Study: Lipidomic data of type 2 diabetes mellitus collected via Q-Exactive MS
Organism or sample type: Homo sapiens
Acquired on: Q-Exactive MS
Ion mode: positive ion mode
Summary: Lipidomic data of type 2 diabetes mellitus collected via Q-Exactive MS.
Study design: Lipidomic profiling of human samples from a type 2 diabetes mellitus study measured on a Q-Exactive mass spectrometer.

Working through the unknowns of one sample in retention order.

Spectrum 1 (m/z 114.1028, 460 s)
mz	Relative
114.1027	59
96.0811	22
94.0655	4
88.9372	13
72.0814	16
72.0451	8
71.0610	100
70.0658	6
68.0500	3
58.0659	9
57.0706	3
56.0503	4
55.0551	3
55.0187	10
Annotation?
Ion C5H12N3+, likely [M+H]+ of C5H11N3; structure open.
Annotated peaks: m/z 114.1027 precursor; m/z 72.0814 C4H10N+ (loss of CH2N2); m/z 71.0610 C3H7N2+ (loss of C2H5N); m/z 70.0658 C4H8N+ (loss of CH4N2); m/z 58.0659 C3H8N+ (loss of C2H4N2)

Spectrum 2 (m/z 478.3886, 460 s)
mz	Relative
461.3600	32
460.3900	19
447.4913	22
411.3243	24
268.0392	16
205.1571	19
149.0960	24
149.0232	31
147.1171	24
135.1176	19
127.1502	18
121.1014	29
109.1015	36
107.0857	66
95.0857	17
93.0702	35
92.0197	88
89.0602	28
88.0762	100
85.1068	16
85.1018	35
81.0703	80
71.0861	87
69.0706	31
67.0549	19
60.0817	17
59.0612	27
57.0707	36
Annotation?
Best ion formula, uncertain: C29H52NO4+.
Annotated peaks: m/z 149.0960 C10H13O+; m/z 149.0232 C8H5O3+; m/z 147.1171 C11H15+; m/z 135.1176 C10H15+; m/z 121.1014 C9H13+; m/z 109.1015 C8H13+; m/z 107.0857 C8H11+; m/z 95.0857 C7H11+; m/z 93.0702 C7H9+; m/z 85.1018 C6H13+; m/z 81.0703 C6H9+; m/z 71.0861 C5H11+; m/z 69.0706 C5H9+; m/z 67.0549 C5H7+; m/z 57.0707 C4H9+

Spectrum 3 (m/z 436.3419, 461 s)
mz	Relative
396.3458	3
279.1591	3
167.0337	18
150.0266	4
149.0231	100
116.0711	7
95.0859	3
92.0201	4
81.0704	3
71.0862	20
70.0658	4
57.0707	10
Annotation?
Ion C26H46NO4+, likely [M+NH4]+ of C26H42O4; structure open. Class: Benzene and substituted derivatives.
Annotated peaks: m/z 167.0337 C8H7O4+; m/z 149.0231 C8H5O3+; m/z 71.0862 C5H11+; m/z 57.0707 C4H9+
Possible structures for C26H42O4 [M+NH4]+ (probability): Dinonyl phthalate, CCCCCCCCCOC(=O)c1ccccc1C(=O)OCCCCCCCCC, p=0.11; Octyl decyl phthalate, CCCCCCCCCCOC(=O)c1ccccc1C(=O)OCCCCCCCC, p=0.05; 1-O-heptyl 2-O-undecyl benzene-1,2-dicarboxylate, CCCCCCCCCCCOC(=O)c1ccccc1C(=O)OCCCCCCC, p=0.04; bis(2-ethylheptyl) benzene-1,2-dicarboxylate, CCCCCC(CC)COC(=O)c1ccccc1C(=O)OCC(CC)CCCCC, p=0.03; none of these, p=0.77
